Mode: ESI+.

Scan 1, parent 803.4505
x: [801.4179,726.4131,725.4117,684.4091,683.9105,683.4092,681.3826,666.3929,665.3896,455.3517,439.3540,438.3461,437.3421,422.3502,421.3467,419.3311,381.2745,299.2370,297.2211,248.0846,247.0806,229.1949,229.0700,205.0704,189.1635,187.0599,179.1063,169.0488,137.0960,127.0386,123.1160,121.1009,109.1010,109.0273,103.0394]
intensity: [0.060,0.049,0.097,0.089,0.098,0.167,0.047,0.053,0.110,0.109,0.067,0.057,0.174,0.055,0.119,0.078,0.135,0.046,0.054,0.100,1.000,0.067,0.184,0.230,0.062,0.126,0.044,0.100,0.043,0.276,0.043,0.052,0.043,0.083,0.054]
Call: Small ions: 121.1009 C9H13+, 103.0394 C4H7O3+. No formula scored well. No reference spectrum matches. It comes off at 680 s.

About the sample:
Organism or sample type: Melophlus (sponge)
Preparation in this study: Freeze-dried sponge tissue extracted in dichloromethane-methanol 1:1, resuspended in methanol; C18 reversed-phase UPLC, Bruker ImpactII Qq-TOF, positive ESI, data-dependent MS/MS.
Run details: setting: Guam; extract: dichloromethane-methanol (1:1); method: C18 reversed phase, positive ESI, Bruker ImpactII Qq-TOF; material: frozen sponge tissue
Project: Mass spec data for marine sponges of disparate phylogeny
